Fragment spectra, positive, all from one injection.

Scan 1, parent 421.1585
# 60-100%
421.1582 [C18H26N2NaO8+ precursor]
# 25-60%
206.0424 [C8H9NNaO4+]
# 5-25%
179.0554 [C6H11O6+] / 208.0580 [C8H11NNaO4+] / 221.0661 [C8H13O7+] / 222.0738 [C9H13NNaO4+ (C9H13NO4 lost)] / 234.0736 [C10H13NNaO4+ (C8H13NO4 lost)] / 403.1490 [C18H24N2NaO7+ (H2O lost)]
# 0-5%
162.0526 [C7H9NNaO2+] / 192.0630 [C8H11NNaO3+]
Tentative composition C18H26N2NaO8+. Confidence 0.60. It comes off at 8.0 min.

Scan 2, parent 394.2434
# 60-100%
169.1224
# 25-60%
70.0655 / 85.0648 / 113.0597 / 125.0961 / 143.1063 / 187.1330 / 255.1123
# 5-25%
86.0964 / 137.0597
Formula candidates: C18H36NO8+ 0.80. Assuming C18H36NO8+: main product ions: 187.1330 C10H19O3+, 169.1224 C10H17O2+, 143.1063 C8H15O2+, 137.0597 C8H9O2+, 125.0961 C8H13O+, 113.0597 C6H9O2+, 85.0648 C5H9O+. It comes off at 8.2 min.

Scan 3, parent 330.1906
# 60-100%
177.0546 [C10H9O3+ (C6H19NO3 lost)] / 198.1125 [C10H16NO3+ (C6H12O3 lost)] / 216.1232 [C10H18NO4+ (C6H10O2 lost)]
# 25-60%
145.0284 [C9H5O2+ (C7H23NO4 lost)] / 223.0424 / 312.2526
# 5-25%
86.0601 [C4H8NO+] / 116.1070 [C6H14NO+] / 117.0334 [C8H5O+] / 137.0597 [C8H9O2+ (C8H19NO4 lost)]
Ion C16H28NO6+, likely [M+H]+ of C16H27NO6; structure open. Confidence 0.86. It comes off at 8.3 min.
Ranked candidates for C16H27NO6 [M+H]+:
0.48 Gabapentin enacarbil, CC(OC(=O)NCC1(CC(=O)O)CCCCC1)OC(=O)C(C)C
0.04 CCC(C)C(C(=O)O)N(C(=O)CCC(=O)O)C(=O)C(C)C(C)C (in silico)
0.04 CC(=O)CCCC(=O)N(CCCC(=O)O)C(=O)CCCCCO (in silico)
0.44 other

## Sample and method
Source: Solanum lycopersicum
Acquired on: Q Exactive
Study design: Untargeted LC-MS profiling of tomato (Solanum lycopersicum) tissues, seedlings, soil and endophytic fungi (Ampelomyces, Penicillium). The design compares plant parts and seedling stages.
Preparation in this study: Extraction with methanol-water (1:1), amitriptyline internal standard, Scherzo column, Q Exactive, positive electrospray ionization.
Sample metadata: method: Scherzo column, positive ESI, Q Exactive; time: 3 days post planting; material: Seedling; extract: methanol-water (1:1)
Project: Tomato Endophyte Positive Mode
Repository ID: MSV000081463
